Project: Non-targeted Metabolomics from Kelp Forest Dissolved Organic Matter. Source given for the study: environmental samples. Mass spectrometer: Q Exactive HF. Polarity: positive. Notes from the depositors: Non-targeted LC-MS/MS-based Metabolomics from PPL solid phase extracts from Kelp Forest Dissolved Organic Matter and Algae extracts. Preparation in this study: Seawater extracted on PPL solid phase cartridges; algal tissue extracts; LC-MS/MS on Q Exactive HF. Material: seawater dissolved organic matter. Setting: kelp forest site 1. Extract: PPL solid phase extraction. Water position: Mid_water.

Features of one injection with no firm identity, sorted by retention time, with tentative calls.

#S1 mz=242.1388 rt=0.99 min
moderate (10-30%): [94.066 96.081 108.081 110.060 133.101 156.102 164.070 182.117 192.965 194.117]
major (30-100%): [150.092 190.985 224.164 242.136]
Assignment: Ion formula probably C12H20NO4+. Estimated probability 0.80.
Annotated peaks: 94.066 = C6H8N+ | 96.081 = C6H10N+ | 108.081 = C7H10N+ | 110.060 = C6H8NO+ | 133.101 = C10H13+ | 150.092 = C9H12NO+ (loss of C3H8O3) | 156.102 = C8H14NO2+ (loss of C4H6O2) | 164.070 = C9H10NO2+ (loss of C3H10O2) | 182.117 = C10H16NO2+ (loss of C2H4O2) | 194.117 = C11H16NO2+ (loss of CH4O2) | 242.136 = C12H20NO4+ precursor

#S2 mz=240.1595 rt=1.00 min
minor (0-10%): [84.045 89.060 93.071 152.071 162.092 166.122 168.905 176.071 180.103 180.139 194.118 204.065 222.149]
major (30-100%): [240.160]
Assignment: Tentatively isoetharine, CCC(NC(C)C)C(O)c1ccc(O)c(O)c1 (C13H21NO3, [M+H]+). Likely class: Carboxylic acids and derivatives. Estimated probability 0.50.
Ranked candidates for C13H21NO3 [M+H]+: isoetharine, CCC(NC(C)C)C(O)c1ccc(O)c(O)c1 (0.50) | [(E)-oct-2-enyl] (2S)-5-oxopyrrolidine-2-carboxylate, CCCCCC=CCOC(=O)C1CCC(=O)N1 (0.03) | 2-(hept-6-ynoylamino)-4-methylpentanoic acid, C#CCCCCC(=O)NC(CC(C)C)C(=O)O (0.03) | none of these (0.44)
Annotated peaks: 84.045 = C4H6NO+ | 93.071 = C7H9+ | 152.071 = C8H10NO2+ (loss of C5H12O) | 162.092 = C10H12NO+ (loss of C3H10O2) | 166.122 = C10H16NO+ (loss of C3H6O2) | 180.103 = C10H14NO2+ (loss of C3H8O) | 180.139 = C11H18NO+ (loss of C2H4O2) | 194.118 = C11H16NO2+ (loss of C2H6O) | 222.149 = C13H20NO2+ (loss of H2O) | 240.160 = C13H22NO3+ precursor

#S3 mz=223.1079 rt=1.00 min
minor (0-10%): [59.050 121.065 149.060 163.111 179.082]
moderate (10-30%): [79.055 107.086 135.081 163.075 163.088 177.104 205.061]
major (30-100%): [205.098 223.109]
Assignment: Likely formula C11H14N2O3 ([M+H]+, ion C11H15N2O3+). Estimated probability 0.71.
Annotated peaks: 59.050 = C3H7O+ | 79.055 = C6H7+ | 107.086 = C8H11+ | 121.065 = C8H9O+ | 135.081 = C9H11O+ (loss of C2H4N2O2) | 149.060 = C9H9O2+ (loss of C2H6N2O) | 163.075 = C10H11O2+ (loss of CH4N2O) | 163.088 = C9H11N2O+ (loss of C2H4O2) | 179.082 = C9H11N2O2+ (loss of C2H4O) | 205.098 = C11H13N2O2+ (loss of H2O) | 223.109 = C11H15N2O3+ precursor

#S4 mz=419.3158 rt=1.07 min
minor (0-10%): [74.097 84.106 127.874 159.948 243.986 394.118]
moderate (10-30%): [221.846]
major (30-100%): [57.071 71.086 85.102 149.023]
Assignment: Likely formula C26H42O4 ([M+H]+, ion C26H43O4+). Likely class: Benzene and substituted derivatives. Estimated probability 0.96.
Ranked candidates for C26H42O4 [M+H]+: Diisononyl phthalate, CC(C)CCCCCCOC(=O)c1ccccc1C(=O)OCCCCCCC(C)C (0.30) | Bis(3,5,5-trimethylhexyl) phthalate, CC(CCOC(=O)c1ccccc1C(=O)OCCC(C)CC(C)(C)C)CC(C)(C)C (0.05) | bis(2,4-dimethylheptyl) benzene-1,2-dicarboxylate, CCCC(C)CC(C)COC(=O)c1ccccc1C(=O)OCC(C)CC(C)CCC (0.03) | none of these (0.62)
Annotated peaks: 57.071 = C4H9+ | 71.086 = C5H11+ | 85.102 = C6H13+ | 149.023 = C8H5O3+

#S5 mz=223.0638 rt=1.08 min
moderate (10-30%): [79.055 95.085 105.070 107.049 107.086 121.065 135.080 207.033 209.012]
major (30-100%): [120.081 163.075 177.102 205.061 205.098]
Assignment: Low-mass fragments fit 121.065 C8H9O+, 120.081 C8H10N+, 107.086 C8H11+, 107.049 C7H7O+, 105.070 C8H9+, 95.085 C7H11+, 79.055 C6H7+. No formula scored well. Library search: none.

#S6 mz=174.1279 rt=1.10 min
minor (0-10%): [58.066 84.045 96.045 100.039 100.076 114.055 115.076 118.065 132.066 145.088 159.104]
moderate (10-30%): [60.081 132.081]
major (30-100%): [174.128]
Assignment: Ion formula C12H16N+; adduct and structure open.

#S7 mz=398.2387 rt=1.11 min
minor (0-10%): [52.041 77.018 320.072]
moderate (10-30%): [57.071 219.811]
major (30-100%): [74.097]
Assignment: Low-mass fragments fit 74.097 C4H12N+. Ranked ion formulas (unconfirmed): C17H36NO9+, score 0.28. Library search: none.

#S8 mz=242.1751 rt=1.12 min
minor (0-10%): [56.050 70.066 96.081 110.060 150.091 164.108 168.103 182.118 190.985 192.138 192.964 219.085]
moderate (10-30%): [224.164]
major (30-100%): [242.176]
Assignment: Likely formula C13H23NO3 ([M+H]+, ion C13H24NO3+). Estimated probability 0.76.
Annotated peaks: 56.050 = C3H6N+ | 70.066 = C4H8N+ | 96.081 = C6H10N+ | 110.060 = C6H8NO+ | 164.108 = C10H14NO+ (loss of C3H10O2) | 168.103 = C9H14NO2+ (loss of C4H10O) | 182.118 = C10H16NO2+ (loss of C3H8O) | 224.164 = C13H22NO2+ (loss of H2O) | 242.176 = C13H24NO3+ precursor
